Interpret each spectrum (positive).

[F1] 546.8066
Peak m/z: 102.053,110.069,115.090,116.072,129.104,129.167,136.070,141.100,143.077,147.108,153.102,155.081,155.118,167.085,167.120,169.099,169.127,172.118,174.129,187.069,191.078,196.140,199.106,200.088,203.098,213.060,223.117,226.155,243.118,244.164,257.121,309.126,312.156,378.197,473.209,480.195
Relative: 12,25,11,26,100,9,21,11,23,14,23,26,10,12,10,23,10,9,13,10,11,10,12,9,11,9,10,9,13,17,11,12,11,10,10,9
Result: By mass alone: 155.118 C8H15N2O+, 155.081 C7H11N2O2+. No formula scored well. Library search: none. RT 1.4 min.

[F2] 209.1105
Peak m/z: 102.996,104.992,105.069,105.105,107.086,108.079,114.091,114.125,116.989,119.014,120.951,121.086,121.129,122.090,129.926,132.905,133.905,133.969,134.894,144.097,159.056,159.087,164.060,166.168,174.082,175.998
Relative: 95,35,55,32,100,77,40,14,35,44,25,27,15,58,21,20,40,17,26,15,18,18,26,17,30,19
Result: By mass alone: 107.086 C8H11+. No formula scored well. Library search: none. RT 1.0 min.

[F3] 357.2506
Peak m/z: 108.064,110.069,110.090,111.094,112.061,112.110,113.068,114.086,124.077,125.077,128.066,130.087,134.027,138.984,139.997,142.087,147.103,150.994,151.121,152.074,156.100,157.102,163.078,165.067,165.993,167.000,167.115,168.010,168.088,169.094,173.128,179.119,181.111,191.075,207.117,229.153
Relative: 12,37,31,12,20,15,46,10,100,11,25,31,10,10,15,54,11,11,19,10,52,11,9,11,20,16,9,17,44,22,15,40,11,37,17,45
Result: By mass alone: 173.128 C8H17N2O2+, 142.087 C7H12NO2+, 130.087 C6H12NO2+. No formula scored well. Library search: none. RT 1.5 min.

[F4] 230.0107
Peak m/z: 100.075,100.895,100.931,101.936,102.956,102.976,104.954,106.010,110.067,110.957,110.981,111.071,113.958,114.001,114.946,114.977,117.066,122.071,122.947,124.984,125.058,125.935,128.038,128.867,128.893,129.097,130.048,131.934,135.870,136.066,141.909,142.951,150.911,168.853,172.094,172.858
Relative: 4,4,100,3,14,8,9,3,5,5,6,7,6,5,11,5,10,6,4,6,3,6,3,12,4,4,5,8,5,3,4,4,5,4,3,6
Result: Likely inorganic or metal-containing ion. RT 1.5 min.

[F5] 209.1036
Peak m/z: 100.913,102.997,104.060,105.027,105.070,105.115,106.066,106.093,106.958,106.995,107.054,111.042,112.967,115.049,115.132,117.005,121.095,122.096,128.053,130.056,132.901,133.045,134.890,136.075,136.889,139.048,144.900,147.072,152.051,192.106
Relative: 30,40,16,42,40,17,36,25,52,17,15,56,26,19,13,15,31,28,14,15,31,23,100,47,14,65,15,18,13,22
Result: By mass alone: 105.070 C8H9+. No formula scored well. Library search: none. RT 0.7 min.

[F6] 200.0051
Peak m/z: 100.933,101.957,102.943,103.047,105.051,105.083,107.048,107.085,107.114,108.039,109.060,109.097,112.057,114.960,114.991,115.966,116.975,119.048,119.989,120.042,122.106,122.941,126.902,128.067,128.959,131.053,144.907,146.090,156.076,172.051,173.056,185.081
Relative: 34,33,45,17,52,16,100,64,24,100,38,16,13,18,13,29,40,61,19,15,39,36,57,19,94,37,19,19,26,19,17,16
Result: No formula scored well. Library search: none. RT 0.2 min.

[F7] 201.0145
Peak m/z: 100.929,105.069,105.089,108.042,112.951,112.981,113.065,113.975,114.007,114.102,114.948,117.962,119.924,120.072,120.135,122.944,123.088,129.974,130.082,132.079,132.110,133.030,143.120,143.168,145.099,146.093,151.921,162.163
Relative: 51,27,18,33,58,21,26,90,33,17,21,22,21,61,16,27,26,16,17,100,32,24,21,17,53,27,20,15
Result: No formula scored well. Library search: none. RT 0.4 min.

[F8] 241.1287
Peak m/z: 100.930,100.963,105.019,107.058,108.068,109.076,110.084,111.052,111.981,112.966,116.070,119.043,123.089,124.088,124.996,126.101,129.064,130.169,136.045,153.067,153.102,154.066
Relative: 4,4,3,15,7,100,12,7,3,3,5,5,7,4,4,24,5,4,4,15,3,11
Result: By mass alone: 116.070 C5H10NO2+, 109.076 C6H9N2+. No formula scored well. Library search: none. RT 1.5 min.

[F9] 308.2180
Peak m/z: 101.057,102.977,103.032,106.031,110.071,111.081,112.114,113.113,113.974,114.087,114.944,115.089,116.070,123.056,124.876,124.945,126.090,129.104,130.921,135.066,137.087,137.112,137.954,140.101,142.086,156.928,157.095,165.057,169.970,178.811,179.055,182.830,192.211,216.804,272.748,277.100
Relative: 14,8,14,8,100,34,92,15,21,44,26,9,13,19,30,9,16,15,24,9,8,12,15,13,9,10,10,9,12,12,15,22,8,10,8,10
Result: By mass alone: 142.086 C7H12NO2+. No formula scored well. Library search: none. RT 1.3 min.

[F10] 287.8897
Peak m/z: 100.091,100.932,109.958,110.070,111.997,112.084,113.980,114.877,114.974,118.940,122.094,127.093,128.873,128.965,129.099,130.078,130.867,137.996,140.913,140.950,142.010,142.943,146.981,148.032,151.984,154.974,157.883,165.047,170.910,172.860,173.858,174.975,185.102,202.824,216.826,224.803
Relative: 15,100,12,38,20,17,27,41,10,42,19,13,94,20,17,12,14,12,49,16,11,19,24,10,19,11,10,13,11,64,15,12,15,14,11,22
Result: Likely inorganic or metal-containing ion. RT 1.4 min.

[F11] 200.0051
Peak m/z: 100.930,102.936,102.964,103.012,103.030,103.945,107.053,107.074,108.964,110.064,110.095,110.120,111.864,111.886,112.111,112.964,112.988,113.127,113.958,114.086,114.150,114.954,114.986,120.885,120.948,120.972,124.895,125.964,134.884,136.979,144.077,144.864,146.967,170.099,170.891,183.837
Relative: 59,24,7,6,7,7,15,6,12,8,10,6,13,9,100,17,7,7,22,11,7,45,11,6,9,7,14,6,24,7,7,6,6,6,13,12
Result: Likely inorganic or metal-containing ion. RT 1.4 min.

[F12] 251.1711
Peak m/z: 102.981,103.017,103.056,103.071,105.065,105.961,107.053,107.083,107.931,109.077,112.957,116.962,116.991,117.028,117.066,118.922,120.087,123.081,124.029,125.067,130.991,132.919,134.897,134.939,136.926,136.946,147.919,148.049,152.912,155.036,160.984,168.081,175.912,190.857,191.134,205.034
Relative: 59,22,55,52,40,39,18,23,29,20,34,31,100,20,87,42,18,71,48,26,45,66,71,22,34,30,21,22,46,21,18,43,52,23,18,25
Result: By mass alone: 117.066 C4H9N2O2+. No formula scored well. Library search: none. RT 0.9 min.

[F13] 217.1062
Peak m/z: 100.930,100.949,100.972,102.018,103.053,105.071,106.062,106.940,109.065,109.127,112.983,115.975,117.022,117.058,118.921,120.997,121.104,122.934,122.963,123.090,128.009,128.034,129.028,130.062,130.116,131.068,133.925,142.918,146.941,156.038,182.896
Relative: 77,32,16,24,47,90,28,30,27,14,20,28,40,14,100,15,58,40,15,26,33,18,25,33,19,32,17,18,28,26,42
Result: By mass alone: 109.065 C7H9O+. No formula scored well. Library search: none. RT 0.4 min.

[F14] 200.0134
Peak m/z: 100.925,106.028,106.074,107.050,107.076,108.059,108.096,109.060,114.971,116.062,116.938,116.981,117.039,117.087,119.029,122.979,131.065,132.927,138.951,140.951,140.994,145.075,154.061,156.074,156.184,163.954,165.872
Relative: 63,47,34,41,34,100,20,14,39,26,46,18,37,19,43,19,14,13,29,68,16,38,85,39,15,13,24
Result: By mass alone: 106.028 C6H4NO+. No formula scored well. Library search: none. RT 0.8 min.

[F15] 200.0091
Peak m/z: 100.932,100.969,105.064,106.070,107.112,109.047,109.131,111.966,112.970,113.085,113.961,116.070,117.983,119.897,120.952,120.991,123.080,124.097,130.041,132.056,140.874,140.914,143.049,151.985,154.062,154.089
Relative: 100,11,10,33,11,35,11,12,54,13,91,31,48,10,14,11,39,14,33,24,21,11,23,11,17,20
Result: No formula scored well. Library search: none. RT 0.4 min.

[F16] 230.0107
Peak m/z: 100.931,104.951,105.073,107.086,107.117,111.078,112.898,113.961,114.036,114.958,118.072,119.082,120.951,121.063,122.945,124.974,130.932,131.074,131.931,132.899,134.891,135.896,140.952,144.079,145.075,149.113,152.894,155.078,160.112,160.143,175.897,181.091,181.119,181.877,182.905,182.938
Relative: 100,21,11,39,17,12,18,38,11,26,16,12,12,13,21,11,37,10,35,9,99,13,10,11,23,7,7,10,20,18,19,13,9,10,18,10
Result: No formula scored well. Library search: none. RT 0.3 min.

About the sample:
Listed for the study as a whole: rat, mouse
Acquired on: 6530 QTOF/MS
Preparation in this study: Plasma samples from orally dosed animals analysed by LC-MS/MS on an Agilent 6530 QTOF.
Material: plasma
Time: 4 h
Title: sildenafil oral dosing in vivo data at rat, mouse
Keywords: sildenafil, in vivo, oral dosing, rat, mouse
